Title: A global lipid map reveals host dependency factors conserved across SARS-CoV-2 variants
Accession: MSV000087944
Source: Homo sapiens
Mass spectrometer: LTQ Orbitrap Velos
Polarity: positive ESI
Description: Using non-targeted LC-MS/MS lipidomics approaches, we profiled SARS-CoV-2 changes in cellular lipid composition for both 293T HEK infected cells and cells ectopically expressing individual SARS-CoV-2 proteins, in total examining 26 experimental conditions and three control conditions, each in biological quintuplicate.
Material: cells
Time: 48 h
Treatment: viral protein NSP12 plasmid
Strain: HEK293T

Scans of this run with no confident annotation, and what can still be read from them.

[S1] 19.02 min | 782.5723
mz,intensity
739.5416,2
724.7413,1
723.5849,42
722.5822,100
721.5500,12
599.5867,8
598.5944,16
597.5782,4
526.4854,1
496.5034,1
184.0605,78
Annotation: Best ion formula, uncertain: C44H81NO8P+. This scan alone may not settle the call.

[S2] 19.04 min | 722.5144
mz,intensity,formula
705.4977,2,
704.5241,17,
598.5980,2,
364.8876,3,
364.2502,100,C21H34NO4+
359.2571,33,
186.1037,1,
185.0653,4,
184.0257,13,
Annotation: Best ion formula, uncertain: C41H73NO7P+.

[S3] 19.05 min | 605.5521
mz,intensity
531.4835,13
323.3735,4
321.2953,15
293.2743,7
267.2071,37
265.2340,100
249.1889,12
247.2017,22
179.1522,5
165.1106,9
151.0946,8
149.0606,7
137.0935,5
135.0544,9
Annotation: Composition C39H73O4+; not identified further. This scan alone may not settle the call. Some main peaks are unassigned, so the spectrum may be mixed.

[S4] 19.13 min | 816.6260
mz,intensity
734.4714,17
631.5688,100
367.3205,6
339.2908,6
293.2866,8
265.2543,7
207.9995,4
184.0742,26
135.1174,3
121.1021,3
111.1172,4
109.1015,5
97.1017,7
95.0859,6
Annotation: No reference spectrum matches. No formula scored well. Low-mass fragments fit 109.1015 C8H13+, 97.1017 C7H13+, 95.0859 C7H11+.

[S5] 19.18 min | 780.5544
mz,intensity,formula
780.5557,11,C42H80NNaO8P+ precursor
721.4818,26,C39H71NaO8P+ (loss of C3H9N)
597.4887,84,
575.5067,43,C37H67O4+
467.2560,2,
465.2397,3,
441.2400,1,
439.2244,1,
339.2910,1,
239.2383,1,
184.0742,2,
146.9826,100,C2H5NaO4P+
95.0860,1,
Annotation: Likely formula C42H80NO8P ([M+Na]+, ion C42H80NNaO8P+). Class: Glycerophospholipids. (p = 0.83)

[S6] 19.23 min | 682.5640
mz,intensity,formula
682.5658,2,C40H76NO7+ precursor
520.5114,4,
504.5165,5,C34H66NO+ (loss of C6H10O6)
502.5006,3,
490.5013,2,
282.2807,11,C18H36NO+
266.2857,1,
264.3114,1,
264.2700,100,C18H34N+
264.2209,1,
256.2650,2,
252.2700,11,C17H34N+
236.2386,1,
Annotation: Likely the lipid HexCer 34:1;O2 (C40H77NO8, [M+H-H2O]+). (p = 0.81)

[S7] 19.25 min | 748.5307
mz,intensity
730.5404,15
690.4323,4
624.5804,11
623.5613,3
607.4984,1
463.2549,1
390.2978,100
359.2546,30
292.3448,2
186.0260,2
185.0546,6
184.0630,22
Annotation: Best ion formula, uncertain: C43H75NO7P+.

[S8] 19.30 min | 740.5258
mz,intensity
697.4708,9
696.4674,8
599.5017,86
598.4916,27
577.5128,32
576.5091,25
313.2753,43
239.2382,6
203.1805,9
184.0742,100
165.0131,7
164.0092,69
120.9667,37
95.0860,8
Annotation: Composition C41H75NO8P+; not identified further.

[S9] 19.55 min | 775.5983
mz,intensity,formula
775.5985,8,C42H84N2O8P+ precursor
716.5244,22,C39H75NO8P+ (loss of C3H9N)
592.5314,62,C37H70NO4+ (loss of C5H14NO4P)
570.5494,42,C35H72NO4+
533.3714,1,
511.3906,1,
474.2989,5,C24H45NO6P+
464.3138,1,
427.2234,2,
272.2976,2,
225.2221,2,
146.9823,100,
146.9613,1,
95.0860,1,
Annotation: Best ion formula, uncertain: C42H84N2O8P+. This scan alone may not settle the call. (p = 0.81)

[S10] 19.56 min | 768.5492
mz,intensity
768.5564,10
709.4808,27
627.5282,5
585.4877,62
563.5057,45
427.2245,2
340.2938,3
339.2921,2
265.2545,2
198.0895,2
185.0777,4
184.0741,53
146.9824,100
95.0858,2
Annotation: Best ion formula, uncertain: C43H77NO8P+. The selected precursor is its M+2 isotope peak.

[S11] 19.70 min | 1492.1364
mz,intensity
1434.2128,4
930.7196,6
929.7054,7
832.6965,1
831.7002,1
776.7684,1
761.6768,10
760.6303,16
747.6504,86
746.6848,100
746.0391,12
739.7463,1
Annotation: Best ion formula, uncertain: C82H161N2O16P2+. This ion alone may not settle the call. Some main peaks are unassigned, so the spectrum may be mixed.

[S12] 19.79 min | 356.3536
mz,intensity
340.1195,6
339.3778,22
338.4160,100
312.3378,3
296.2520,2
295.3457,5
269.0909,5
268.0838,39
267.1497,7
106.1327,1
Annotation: Best ion formula, uncertain: C22H46NO2+. Some main peaks are unassigned, so the spectrum may be mixed.

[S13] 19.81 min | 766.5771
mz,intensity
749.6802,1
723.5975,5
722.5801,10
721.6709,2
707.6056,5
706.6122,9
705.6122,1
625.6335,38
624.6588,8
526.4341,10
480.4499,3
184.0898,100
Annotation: Best ion formula, uncertain: C44H81NO7P+. (p = 0.64)

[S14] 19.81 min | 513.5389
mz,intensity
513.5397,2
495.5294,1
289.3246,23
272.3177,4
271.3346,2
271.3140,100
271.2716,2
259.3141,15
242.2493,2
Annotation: Likely inorganic or metal-containing ion. This scan alone may not settle the call. (p = 0.78)

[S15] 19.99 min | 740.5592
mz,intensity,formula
740.5601,14,C40H80NNaO7P+ precursor
681.6598,1,
681.4866,100,C37H71NaO7P+ (loss of C3H9N)
557.4933,22,C35H66NaO3+ (loss of C5H14NO4P)
535.5113,52,C35H67O3+
237.2226,2,
184.0741,1,
146.9826,56,C2H5NaO4P+
99.1174,1,
Annotation: A weak lead: PC O-32:1, C40H80NO7P, [M+Na]+. (p = 0.55)

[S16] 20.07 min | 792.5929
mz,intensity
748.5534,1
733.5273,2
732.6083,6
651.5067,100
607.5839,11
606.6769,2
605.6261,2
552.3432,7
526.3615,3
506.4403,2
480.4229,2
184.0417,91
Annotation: Best ion formula, uncertain: C46H83NO7P+.

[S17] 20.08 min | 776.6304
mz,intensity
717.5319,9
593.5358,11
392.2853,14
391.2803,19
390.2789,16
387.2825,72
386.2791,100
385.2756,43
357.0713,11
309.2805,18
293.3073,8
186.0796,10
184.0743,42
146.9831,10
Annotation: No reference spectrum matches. No formula scored well.

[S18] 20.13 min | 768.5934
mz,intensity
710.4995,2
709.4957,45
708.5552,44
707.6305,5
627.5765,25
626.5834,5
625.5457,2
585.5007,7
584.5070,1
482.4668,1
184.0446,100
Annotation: Best ion formula, uncertain: C44H83NO7P+. This scan alone may not settle the call.

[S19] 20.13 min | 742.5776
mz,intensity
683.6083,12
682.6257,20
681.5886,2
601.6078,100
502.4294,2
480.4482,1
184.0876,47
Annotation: Best ion formula, uncertain: C42H81NO7P+. This scan alone may not settle the call.

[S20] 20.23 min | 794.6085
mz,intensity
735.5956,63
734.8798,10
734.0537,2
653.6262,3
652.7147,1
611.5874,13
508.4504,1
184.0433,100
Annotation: Best ion formula, uncertain: C46H85NO7P+. This scan alone may not settle the call.

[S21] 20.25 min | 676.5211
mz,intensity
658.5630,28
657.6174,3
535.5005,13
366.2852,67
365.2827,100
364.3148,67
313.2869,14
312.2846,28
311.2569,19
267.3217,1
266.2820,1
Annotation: Best ion formula, uncertain: C37H73NO7P+. The selected precursor is its M+2 isotope peak.

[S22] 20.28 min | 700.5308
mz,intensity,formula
682.5247,62,
657.4871,2,
656.5275,2,
559.5948,2,
464.3204,1,
391.4059,1,
364.2985,2,
362.2704,4,
339.3329,1,
311.2622,100,C22H33N+•
292.3097,4,
Annotation: Likely the lipid PE O-34:3 (C39H74NO7P, [M+H]+). This scan alone may not settle the call. (p = 0.76)

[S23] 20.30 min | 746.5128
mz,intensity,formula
746.5119,11,C41H74NNaO7P+ precursor
703.4713,96,C39H69NaO7P+ (loss of C2H5N)
623.5045,9,
605.4940,69,
583.5118,14,C39H67O3+ (loss of C2H7NNaO4P)
463.2245,33,C23H37NaO6P+
417.2398,9,C19H39NaO6P+
279.2699,26,C19H35O+
185.0779,10,
184.0744,100,
164.0093,74,C2H8NNaO4P+
145.9986,14,C2H6NNaO3P+
120.9668,46,
95.0861,7,C7H11+
Annotation: Best ion formula, uncertain: C41H74NNaO7P+. Class: Glycerophospholipids. This scan alone may not settle the call. (p = 0.71)

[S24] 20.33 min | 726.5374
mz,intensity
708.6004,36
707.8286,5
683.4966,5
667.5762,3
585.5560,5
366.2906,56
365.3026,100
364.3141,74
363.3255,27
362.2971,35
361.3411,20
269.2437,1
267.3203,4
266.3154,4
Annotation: Best ion formula, uncertain: C41H75NO7P+. The selected precursor is its M+2 isotope peak.

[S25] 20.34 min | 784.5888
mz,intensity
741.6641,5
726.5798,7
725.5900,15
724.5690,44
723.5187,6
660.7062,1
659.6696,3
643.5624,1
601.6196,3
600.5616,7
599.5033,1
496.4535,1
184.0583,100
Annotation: Best ion formula, uncertain: C44H83NO8P+. This scan alone may not settle the call.

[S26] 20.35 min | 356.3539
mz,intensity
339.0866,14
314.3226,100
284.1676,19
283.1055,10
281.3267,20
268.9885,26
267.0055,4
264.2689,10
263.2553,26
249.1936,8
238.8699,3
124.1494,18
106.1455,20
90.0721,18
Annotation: Composition C22H46NO2+; not identified further. Some main peaks are unassigned, so the spectrum may be mixed.

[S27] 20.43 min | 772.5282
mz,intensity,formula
729.4865,31,C41H71NaO7P+ (loss of C2H5N)
649.5196,4,
631.5092,28,
609.5272,7,C41H69O3+ (loss of C2H7NNaO4P)
489.2401,14,C25H39NaO6P+
463.2243,5,C23H37NaO6P+
417.2394,4,
279.2697,12,C19H35O+
184.0743,100,
164.0092,41,C2H8NNaO4P+
145.9985,6,C2H6NNaO3P+
121.1018,4,
120.9667,32,
95.0860,5,C7H11+
Annotation: Best ion formula, uncertain: C43H76NNaO7P+. Class: Glycerophospholipids. (p = 0.76)

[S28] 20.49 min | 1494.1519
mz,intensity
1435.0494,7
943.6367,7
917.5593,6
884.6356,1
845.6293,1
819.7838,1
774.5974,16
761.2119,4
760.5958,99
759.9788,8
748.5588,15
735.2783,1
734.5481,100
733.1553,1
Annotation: Best ion formula, uncertain: C80H164N2NaO16P2+. This ion alone may not settle the call. Some main peaks are unassigned, so the spectrum may be mixed.

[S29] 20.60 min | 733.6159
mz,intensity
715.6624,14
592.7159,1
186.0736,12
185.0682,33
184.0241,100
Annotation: Best ion formula, uncertain: C41H84N2O6P+. The selected precursor is its M+2 isotope peak.
